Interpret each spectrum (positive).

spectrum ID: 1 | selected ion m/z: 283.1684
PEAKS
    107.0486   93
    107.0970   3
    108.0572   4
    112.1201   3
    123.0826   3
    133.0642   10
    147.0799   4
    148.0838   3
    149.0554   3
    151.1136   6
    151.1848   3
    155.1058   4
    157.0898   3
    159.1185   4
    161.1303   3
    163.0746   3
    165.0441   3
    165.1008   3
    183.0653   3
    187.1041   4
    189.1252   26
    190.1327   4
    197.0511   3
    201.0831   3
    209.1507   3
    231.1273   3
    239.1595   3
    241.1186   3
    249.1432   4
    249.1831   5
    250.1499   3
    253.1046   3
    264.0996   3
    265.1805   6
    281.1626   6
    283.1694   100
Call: Ion C19H23O2+, likely [M+H]+ of C19H22O2; structure open. Retention 272 s.
Peak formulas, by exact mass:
- m/z 107.0486 C7H7O+ (loss of C12H16O)
- m/z 133.0642 C9H9O+ (loss of C10H14O)
- m/z 147.0799 C10H11O+ (loss of C9H12O)
- m/z 189.1252 C13H17O+ (loss of C6H6O)

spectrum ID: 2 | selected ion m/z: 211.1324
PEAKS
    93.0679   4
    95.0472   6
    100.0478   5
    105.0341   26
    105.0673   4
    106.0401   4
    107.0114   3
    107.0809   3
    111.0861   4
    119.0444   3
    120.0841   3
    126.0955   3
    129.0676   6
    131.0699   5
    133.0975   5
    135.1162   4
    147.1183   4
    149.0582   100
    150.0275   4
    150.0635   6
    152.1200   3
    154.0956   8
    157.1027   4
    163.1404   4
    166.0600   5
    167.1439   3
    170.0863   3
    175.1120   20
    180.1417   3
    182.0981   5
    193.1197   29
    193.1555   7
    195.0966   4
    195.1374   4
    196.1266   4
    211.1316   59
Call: Ion formula C12H19O3+; adduct and structure open. A better scan would help confirm this. Retention 274 s.
Peak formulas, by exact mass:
- m/z 105.0341 C7H5O+ (loss of C5H14O2)
- m/z 131.0699 C6H11O3+ (loss of C6H8)
- m/z 149.0582 C9H9O2+ (loss of C3H10O)
- m/z 175.1120 C12H15O+ (loss of 2 H2O)
- m/z 211.1316 C12H19O3+ precursor

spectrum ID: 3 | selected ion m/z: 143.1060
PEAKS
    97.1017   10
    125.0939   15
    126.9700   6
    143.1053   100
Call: Tentative composition C8H15O2+. A better scan would help confirm this. Retention 275 s.

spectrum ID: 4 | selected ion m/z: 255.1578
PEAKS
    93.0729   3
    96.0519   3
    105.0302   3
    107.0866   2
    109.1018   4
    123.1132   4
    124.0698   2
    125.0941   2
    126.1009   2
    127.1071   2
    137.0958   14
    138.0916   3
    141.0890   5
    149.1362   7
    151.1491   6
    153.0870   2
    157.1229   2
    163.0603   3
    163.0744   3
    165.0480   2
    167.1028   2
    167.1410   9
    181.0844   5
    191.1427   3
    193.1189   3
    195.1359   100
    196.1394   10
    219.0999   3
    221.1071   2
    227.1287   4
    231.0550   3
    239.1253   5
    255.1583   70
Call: Tentative composition C14H23O4+. A better scan would help confirm this. Retention 277 s.
Peak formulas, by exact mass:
- m/z 109.1018 C8H13+ (loss of C6H10O4)
- m/z 137.0958 C9H13O+ (loss of C5H10O3)
- m/z 181.0844 C10H13O3+ (loss of C4H10O)
- m/z 195.1359 C12H19O2+ (loss of C2H4O2)
- m/z 239.1253 C13H19O4+ (loss of CH4)
- m/z 255.1583 C14H23O4+ precursor

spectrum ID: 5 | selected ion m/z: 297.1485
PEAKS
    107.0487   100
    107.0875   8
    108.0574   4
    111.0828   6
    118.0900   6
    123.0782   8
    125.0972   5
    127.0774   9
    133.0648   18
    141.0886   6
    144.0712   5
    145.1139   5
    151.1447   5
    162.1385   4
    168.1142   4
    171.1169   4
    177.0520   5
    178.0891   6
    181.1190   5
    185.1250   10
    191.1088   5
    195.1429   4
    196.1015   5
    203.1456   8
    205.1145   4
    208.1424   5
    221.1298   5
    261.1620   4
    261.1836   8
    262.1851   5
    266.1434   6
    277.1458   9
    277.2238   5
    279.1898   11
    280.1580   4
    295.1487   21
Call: Ion C19H21O3+, likely [M+H]+ of C19H20O3; structure open. Retention 277 s.
Peak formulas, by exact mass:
- m/z 107.0487 C7H7O+ (loss of C12H14O2)
- m/z 133.0648 C9H9O+ (loss of C10H12O2)
- m/z 171.1169 C13H15+ (loss of C6H6O3)
- m/z 221.1298 C17H17+ (loss of C2H4O3)
Possible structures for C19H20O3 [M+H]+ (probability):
- Platyphyllenone, O=C(C=CCCc1ccc(O)cc1)CCc1ccc(O)cc1 19%
- not listed 81%

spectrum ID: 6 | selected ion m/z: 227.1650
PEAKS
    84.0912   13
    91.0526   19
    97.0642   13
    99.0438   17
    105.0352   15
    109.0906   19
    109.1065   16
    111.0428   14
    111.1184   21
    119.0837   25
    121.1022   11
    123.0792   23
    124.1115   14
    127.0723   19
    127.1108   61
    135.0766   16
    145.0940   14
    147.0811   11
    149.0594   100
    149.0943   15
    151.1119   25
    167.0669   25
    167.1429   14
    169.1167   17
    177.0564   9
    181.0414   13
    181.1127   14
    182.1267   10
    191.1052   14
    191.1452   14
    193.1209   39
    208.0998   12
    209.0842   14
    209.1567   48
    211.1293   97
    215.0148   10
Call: Tentative composition C13H23O3+. Some main peaks are unassigned, so the spectrum may be mixed. Retention 278 s.

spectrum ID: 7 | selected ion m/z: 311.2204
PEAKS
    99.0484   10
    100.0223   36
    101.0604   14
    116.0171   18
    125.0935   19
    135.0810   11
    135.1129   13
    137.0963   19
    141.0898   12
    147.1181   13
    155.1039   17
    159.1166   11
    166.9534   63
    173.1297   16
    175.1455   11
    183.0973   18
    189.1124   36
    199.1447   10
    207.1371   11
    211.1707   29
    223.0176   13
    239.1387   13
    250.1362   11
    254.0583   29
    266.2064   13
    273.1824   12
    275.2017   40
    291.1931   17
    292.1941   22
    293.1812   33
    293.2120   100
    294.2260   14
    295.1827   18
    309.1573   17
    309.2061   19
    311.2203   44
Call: Ion C18H31O4+, likely [M+H]+ of C18H30O4; structure open. Retention 279 s.

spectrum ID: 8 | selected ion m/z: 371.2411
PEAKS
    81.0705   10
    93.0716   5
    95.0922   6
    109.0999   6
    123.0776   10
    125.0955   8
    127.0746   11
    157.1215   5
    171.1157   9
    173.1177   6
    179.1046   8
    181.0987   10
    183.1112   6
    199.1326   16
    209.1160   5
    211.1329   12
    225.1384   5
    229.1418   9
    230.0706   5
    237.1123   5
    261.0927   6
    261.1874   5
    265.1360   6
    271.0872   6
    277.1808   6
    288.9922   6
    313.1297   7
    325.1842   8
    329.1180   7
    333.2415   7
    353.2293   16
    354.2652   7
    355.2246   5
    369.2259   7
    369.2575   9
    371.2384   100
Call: Tentative composition C20H35O6+. A better scan would help confirm this. Retention 279 s.

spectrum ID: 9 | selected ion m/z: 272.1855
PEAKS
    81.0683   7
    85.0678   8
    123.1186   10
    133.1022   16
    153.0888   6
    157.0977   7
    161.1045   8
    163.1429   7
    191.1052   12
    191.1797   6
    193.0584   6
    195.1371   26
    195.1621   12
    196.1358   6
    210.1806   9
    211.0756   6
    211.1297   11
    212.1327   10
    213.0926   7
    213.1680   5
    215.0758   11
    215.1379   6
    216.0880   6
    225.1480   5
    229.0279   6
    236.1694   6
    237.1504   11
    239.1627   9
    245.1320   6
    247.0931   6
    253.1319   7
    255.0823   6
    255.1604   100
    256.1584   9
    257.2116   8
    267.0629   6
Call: Tentative composition C14H26NO4+. Retention 280 s.

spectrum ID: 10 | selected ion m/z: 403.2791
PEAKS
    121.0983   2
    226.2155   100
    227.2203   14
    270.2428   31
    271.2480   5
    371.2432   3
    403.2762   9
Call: Tentative composition C20H39N2O6+. Class: Carboxylic acids and derivatives. Retention 281 s.
Peak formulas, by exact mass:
- m/z 226.2155 C14H28NO+ (loss of C6H11NO5)
- m/z 270.2428 C16H32NO2+ (loss of C4H7NO4)
- m/z 403.2762 C20H39N2O6+ precursor
Possible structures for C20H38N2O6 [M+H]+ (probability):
- CCCCCCCCCCCC(=O)N(CCO)CCN(CC(=O)O)CC(=O)O 28%
- CCCCCCCCCCCC(=O)NCCN(CCOCC(=O)O)CC(=O)O 10%
- not listed 62%

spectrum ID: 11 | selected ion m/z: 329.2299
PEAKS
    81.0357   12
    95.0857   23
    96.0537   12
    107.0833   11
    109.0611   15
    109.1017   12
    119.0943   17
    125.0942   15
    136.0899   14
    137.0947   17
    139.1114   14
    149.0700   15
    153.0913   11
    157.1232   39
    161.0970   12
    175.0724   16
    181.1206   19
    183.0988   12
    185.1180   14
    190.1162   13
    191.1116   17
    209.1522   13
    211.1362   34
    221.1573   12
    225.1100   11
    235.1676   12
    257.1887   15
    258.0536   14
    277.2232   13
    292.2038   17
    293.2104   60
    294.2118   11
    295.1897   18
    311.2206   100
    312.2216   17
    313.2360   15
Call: Ion formula C18H33O5+; adduct and structure open. A better scan would help confirm this. Retention 281 s.

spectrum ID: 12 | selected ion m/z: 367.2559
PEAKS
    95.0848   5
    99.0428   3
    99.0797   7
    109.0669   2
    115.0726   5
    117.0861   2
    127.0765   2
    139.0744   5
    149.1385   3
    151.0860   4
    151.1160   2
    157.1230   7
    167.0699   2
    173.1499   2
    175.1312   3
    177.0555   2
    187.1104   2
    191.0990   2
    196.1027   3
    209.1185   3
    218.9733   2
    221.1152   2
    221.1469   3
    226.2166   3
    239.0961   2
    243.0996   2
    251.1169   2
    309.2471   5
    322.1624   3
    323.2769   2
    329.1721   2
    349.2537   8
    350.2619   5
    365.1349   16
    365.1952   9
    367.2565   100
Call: Tentative composition C18H36N2NaO4+. This ion alone may not settle the call. Retention 284 s.

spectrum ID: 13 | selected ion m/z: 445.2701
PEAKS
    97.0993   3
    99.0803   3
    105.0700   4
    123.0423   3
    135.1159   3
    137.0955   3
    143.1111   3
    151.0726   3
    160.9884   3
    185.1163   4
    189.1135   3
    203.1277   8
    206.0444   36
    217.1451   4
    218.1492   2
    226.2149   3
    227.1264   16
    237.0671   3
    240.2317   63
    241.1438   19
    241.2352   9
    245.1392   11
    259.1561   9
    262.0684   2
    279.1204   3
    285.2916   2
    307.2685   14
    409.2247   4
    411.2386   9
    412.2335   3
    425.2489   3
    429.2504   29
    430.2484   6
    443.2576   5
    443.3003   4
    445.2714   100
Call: Tentative composition C20H42N2NaO5S+. Retention 287 s.
Peak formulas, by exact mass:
- m/z 99.0803 C6H11O+
- m/z 105.0700 C8H9+
- m/z 123.0423 C5H8NaO2+
- m/z 135.1159 C10H15+
- m/z 137.0955 C9H13O+
- m/z 151.0726 C7H12NaO2+
- m/z 185.1163 C10H17O3+
- m/z 203.1277 C10H19O4+
- m/z 226.2149 C14H28NO+
- m/z 227.1264 C12H19O4+
- m/z 240.2317 C15H30NO+
- m/z 241.1438 C13H21O4+
- m/z 245.1392 C12H21O5+
- m/z 307.2685 C17H36N2NaO+ (loss of C3H6O4S)
- m/z 445.2714 C20H42N2NaO5S+ precursor
Possible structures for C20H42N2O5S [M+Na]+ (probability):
- CCCCCCCCCCCC(=O)NCCC[N+](C)(C)CC(O)CS(=O)(=O)[O-] 21%
- not listed 79%

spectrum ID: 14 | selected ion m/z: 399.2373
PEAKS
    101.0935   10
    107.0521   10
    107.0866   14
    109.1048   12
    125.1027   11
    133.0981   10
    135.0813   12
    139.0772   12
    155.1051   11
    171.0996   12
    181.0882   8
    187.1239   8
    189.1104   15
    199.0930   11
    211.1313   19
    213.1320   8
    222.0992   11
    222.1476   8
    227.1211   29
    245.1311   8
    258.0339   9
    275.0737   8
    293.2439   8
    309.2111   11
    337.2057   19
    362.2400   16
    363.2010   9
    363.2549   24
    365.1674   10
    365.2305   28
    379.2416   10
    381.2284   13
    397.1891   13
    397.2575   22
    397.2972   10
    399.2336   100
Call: Tentative composition C21H35O7+. Retention 289 s.

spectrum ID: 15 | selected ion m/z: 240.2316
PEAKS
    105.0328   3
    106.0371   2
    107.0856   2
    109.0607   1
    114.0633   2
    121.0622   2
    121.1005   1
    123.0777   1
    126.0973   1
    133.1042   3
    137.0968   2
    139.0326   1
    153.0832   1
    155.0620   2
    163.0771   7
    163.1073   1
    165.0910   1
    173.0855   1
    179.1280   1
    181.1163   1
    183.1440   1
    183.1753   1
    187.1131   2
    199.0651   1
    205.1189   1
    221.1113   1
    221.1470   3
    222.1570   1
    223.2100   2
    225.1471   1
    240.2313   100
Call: Tentative composition C15H30NO+. Retention 290 s.

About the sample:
Species named by the depositors: Homo sapiens
Mass spectrometer: maXis
Preparation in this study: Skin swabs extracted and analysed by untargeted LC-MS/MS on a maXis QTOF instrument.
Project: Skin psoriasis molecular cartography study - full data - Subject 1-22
Tags: Skin, Psoriasis
